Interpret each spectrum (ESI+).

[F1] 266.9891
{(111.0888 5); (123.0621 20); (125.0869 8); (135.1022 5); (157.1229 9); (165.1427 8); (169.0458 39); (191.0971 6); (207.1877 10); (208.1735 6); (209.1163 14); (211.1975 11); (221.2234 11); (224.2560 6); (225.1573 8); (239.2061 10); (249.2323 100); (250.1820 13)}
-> Reads as inorganic or metal-containing ion. This scan alone may not settle the call. RT 68.4 min.

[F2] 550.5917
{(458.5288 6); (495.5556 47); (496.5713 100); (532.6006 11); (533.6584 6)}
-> Reads as inorganic or metal-containing ion. RT 68.3 min.

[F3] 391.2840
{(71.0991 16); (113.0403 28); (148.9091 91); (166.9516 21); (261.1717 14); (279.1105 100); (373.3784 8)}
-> Best ion formula, uncertain: C24H39O4+. This scan alone may not settle the call. Much of the strong signal is not assigned to this ion. RT 68.4 min.

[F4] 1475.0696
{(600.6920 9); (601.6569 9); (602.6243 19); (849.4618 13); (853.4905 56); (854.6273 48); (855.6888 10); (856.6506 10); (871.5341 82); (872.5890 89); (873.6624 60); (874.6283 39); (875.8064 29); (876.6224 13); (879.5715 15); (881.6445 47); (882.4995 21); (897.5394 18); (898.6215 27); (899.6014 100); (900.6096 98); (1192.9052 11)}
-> Best ion formula, uncertain: C81H154NO17P2+. Much of the strong signal is not assigned to this ion. RT 67.8 min.

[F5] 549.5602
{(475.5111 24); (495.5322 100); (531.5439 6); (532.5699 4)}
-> Best ion formula, uncertain: C37H73O2+. This scan alone may not settle the call. RT 68.3 min.

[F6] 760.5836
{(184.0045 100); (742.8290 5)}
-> Ion formula C42H83NO8P+; adduct and structure open. This scan alone may not settle the call. RT 68.7 min.

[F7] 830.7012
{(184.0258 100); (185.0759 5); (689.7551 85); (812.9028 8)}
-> Best ion formula, uncertain: C48H97NO7P+. This scan alone may not settle the call. RT 67.9 min.

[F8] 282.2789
{(95.0854 8) = C7H11+; (97.1010 14) = C7H13+; (100.0756 7) = C5H10NO+; (109.1012 8) = C8H13+; (111.0804 5) = C7H11O+; (111.1168 10) = C8H15+; (114.0914 10) = C6H12NO+; (121.1012 7) = C9H13+; (123.1170 4) = C9H15+; (125.0962 5) = C8H13O+; (128.1071 9) = C7H14NO+; (135.1171 12) = C10H15+; (139.1118 5) = C9H15O+; (142.1228 6) = C8H16NO+; (149.1327 12) = C11H17+; (156.1384 5) = C9H18NO+; (163.1483 7); (170.1543 5) = C10H20NO+; (177.1642 5); (247.2424 36) = C18H31+ (H2O + NH3 lost); (265.2528 31) = C18H33O+ (NH3 lost); (282.2796 100) = precursor}
-> Tentatively the lipid FA 18:1 amide (C18H35NO, [M+H]+). RT 68.6 min.

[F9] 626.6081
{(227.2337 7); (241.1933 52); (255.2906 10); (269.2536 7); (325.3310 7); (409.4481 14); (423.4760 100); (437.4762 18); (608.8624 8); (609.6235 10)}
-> Best ion formula, uncertain: C39H80NO4+. This scan alone may not settle the call. RT 68.6 min.

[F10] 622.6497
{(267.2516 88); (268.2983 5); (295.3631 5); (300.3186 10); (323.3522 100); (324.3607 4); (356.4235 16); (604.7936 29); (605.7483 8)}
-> Best ion formula, uncertain: C41H84NO2+. This scan alone may not settle the call. RT 67.9 min.

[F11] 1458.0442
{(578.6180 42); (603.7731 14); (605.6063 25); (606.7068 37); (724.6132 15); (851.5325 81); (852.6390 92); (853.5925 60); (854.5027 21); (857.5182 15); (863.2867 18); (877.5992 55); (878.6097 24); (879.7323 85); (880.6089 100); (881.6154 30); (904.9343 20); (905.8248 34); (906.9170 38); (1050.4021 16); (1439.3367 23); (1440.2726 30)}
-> Best ion formula, uncertain: C81H151O17P2+. Another ion of the same compound would help confirm this. Much of the strong signal is not assigned to this ion. RT 68.0 min.

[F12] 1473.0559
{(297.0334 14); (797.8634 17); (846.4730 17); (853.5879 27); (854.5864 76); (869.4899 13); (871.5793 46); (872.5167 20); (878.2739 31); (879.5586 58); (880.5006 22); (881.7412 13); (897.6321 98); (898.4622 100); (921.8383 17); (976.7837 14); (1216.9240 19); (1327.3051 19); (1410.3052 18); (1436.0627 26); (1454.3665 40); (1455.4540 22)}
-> Best ion formula, uncertain: C81H152NO17P2+. This scan alone may not settle the call. Much of the strong signal is not assigned to this ion. RT 68.6 min.

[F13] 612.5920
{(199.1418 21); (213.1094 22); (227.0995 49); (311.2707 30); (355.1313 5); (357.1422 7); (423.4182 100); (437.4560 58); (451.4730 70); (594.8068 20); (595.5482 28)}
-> Best ion formula, uncertain: C38H78NO4+. RT 68.1 min.

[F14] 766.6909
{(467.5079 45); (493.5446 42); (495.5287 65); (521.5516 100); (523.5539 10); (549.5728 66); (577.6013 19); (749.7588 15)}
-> Ion formula C47H92NO6+; adduct and structure open. This scan alone may not settle the call. RT 68.6 min.

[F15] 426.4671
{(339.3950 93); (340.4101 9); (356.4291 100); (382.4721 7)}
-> Ion formula C28H60NO+; adduct and structure open. This scan alone may not settle the call. Much of the strong signal is not assigned to this ion. RT 68.2 min.

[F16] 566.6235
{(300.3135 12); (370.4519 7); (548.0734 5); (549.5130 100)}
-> Best ion formula, uncertain: C38H80NO+. This scan alone may not settle the call. Much of the strong signal is not assigned to this ion. RT 67.9 min.

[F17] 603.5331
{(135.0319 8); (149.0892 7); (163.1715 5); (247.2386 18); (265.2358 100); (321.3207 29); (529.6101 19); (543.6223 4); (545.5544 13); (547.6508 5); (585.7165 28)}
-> Ion formula C39H71O4+; adduct and structure open. This scan alone may not settle the call. RT 67.9 min.

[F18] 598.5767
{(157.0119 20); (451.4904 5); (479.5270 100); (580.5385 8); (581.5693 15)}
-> Best ion formula, uncertain: C37H76NO4+. RT 67.8 min.

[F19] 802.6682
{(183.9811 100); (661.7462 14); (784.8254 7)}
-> Best ion formula, uncertain: C46H93NO7P+. This scan alone may not settle the call. RT 68.0 min.

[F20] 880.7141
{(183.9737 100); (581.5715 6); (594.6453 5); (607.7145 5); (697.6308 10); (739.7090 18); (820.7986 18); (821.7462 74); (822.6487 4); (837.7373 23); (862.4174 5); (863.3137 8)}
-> Ion formula C50H100NNaO7P+; adduct and structure open. Another ion of the same compound would help confirm this. RT 67.8 min.

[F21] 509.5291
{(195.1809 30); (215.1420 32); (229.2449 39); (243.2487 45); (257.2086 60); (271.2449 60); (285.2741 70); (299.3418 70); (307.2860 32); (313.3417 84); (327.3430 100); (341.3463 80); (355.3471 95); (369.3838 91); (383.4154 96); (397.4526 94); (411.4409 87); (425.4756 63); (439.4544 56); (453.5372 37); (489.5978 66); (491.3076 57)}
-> Best ion formula, uncertain: C34H69O2+. This scan alone may not settle the call. Much of the strong signal is not assigned to this ion. RT 68.9 min.

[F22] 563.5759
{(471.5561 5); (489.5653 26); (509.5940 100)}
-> Reads as inorganic or metal-containing ion. This scan alone may not settle the call. RT 68.8 min.

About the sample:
Species: Homo sapiens
MS platform: LTQ Orbitrap Velos
Method: lipidomics, positive mode
Treatment: mock infection
Material: Calu-3 2B4 cells
Time: 7 hours
Dataset: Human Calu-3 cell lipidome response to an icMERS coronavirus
